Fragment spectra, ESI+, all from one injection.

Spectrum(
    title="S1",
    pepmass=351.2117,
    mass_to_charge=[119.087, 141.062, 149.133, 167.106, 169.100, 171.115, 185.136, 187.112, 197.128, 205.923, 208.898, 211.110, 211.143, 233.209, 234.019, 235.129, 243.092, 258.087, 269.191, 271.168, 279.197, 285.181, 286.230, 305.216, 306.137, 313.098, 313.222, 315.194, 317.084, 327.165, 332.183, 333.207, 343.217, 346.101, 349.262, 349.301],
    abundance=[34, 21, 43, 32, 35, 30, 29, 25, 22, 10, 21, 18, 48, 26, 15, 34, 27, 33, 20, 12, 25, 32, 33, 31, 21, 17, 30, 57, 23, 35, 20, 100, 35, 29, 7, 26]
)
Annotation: Ion formula C20H31O5+; adduct and structure open. A better scan would help confirm this. Observed at 229 s.

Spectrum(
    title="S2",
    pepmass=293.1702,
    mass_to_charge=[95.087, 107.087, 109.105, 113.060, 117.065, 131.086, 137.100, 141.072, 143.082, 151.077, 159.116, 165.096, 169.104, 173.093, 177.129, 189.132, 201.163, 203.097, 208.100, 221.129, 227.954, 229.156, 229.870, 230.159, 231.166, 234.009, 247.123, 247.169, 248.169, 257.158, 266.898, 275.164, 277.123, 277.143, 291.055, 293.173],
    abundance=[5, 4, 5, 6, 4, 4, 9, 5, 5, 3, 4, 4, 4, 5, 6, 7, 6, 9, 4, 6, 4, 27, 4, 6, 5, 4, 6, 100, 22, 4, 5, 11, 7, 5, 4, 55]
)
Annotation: Mass differences fit CH2O2 + H2O to 229.156. Small ions: 95.087 C7H11+. Observed at 231 s.

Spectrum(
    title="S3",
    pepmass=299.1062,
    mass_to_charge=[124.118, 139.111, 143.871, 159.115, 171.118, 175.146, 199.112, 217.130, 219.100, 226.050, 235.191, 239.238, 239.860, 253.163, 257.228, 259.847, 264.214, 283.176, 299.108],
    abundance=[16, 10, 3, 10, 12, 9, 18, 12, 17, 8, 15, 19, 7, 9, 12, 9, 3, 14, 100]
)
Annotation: Tentative composition C12H20NaO7+. This ion alone may not settle the call. Observed at 232 s.

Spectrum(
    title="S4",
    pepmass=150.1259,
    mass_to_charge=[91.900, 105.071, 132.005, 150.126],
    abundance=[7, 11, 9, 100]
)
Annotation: Tentative composition C10H16N+. A better scan would help confirm this. Observed at 240 s.

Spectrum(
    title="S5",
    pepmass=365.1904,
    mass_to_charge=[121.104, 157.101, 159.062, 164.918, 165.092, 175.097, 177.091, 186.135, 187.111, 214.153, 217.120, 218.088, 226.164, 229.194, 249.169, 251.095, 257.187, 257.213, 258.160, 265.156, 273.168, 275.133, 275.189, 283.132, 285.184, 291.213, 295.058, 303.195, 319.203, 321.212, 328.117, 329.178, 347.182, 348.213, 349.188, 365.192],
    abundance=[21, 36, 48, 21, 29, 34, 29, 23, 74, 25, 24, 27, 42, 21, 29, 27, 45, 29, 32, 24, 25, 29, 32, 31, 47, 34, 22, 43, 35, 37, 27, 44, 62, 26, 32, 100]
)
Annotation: Mass differences fit H2O to 347.182. Observed at 247 s.

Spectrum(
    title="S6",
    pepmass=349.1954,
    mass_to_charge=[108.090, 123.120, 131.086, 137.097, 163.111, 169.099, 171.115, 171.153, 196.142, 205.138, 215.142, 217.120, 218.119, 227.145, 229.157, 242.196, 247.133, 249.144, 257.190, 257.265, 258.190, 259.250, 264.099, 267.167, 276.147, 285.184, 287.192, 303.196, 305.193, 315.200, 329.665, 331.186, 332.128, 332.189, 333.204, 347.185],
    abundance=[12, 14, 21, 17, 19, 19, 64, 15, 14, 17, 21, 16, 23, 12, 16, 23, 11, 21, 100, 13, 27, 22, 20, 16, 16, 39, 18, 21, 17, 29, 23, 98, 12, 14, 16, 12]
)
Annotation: Tentative formulas, best first: C19H29N2O2S+, score 0.10. Mass differences fit H2O to 331.186. Observed at 250 s.

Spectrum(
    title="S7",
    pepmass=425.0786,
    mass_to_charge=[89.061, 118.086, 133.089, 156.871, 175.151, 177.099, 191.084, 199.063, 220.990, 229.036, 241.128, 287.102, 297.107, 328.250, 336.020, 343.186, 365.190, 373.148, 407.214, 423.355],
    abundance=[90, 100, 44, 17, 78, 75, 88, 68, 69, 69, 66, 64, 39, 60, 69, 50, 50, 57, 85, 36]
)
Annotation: Tentative composition C20H18NaO9+. This ion alone may not settle the call. Observed at 251 s.

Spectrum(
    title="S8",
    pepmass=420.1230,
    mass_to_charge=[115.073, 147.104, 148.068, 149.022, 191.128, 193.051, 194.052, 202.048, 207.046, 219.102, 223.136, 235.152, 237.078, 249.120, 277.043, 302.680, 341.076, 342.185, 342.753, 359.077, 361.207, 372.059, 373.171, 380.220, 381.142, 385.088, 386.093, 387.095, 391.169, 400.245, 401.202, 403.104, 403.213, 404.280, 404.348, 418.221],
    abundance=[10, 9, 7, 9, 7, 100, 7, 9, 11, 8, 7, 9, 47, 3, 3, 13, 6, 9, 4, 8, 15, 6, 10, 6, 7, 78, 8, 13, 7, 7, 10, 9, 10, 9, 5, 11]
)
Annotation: Tentative composition C20H22NO9+. A better scan would help confirm this. Observed at 251 s.
Peaks: 115.073 C6H11O2+; 149.022 C8H5O3+; 193.051 C10H9O4+; 202.048 C11H8NO3+; 219.102 C13H15O3+; 359.077 C18H15O8+ loss of C2H7NO; 385.088 C20H17O8+ loss of H2O + NH3; 403.104 C20H19O9+ loss of NH3

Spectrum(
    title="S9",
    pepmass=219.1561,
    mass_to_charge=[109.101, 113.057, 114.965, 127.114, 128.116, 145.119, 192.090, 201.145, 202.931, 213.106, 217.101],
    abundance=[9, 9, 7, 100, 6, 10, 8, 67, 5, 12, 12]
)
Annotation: Tentative composition C11H23O4+. A better scan would help confirm this. Much of the strong signal is not assigned to this ion. Observed at 256 s.

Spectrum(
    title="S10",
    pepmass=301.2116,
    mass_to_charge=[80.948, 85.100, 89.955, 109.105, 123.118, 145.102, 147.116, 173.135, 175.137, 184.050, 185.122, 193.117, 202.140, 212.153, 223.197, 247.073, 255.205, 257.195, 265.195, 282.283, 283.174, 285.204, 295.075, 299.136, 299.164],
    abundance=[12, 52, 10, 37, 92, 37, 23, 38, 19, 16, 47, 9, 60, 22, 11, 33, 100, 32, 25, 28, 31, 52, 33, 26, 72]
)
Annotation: Mass differences fit CH2O2 to 255.205. Small ions: 123.118 C9H15+, 85.100 C6H13+. Observed at 256 s.

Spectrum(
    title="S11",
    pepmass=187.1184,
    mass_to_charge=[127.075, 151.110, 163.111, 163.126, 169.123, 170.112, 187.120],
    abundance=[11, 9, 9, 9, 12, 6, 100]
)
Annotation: Tentative composition C10H16N2Na+. This ion alone may not settle the call. Observed at 259 s.

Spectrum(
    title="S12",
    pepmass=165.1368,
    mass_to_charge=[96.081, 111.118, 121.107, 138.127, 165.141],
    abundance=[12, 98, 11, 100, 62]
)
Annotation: Tentative composition C10H17N2+. A better scan would help confirm this. Observed at 259 s.
Peaks: 96.081 C6H10N+ loss of C4H7N; 111.118 C8H15+ loss of C2H2N2; 138.127 C9H16N+ loss of HCN

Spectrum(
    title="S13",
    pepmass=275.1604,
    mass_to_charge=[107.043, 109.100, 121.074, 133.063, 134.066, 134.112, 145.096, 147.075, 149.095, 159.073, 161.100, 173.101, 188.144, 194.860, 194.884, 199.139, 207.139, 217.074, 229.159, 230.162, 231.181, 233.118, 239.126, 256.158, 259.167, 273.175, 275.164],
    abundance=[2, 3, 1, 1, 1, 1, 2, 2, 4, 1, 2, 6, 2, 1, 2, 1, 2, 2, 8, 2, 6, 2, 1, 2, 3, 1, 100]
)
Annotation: Tentative composition C17H23O3+. A better scan would help confirm this. Observed at 260 s.

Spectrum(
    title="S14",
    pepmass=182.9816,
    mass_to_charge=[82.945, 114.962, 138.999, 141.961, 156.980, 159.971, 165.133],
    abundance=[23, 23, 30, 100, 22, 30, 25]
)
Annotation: Likely inorganic or metal-containing ion. A better scan would help confirm this. Observed at 263 s.

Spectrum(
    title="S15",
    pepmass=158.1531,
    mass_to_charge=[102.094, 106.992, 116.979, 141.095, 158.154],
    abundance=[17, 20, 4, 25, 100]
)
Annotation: Ion formula C9H20NO+; adduct and structure open. A better scan would help confirm this. Observed at 265 s.

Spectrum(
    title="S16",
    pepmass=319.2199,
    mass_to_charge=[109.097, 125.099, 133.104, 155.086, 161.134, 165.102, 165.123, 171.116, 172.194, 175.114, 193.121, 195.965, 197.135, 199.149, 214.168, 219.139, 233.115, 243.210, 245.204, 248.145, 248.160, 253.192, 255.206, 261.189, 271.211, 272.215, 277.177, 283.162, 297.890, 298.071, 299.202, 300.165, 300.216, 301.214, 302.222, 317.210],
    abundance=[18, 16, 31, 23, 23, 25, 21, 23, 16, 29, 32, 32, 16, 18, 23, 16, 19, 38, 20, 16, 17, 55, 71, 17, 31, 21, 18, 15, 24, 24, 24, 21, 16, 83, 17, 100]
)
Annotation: Tentative composition C20H29O3+. What was isolated is the M+2 isotope of that ion. Observed at 268 s.

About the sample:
Sample origin: Homo sapiens
Instrument: maXis
Study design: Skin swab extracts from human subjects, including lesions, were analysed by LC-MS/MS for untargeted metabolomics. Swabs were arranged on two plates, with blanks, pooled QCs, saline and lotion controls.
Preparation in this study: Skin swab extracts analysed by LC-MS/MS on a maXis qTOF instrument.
This injection: material: skin swab extract
Data set: skin swabs
Tags: skin swabs, lesions
Accession: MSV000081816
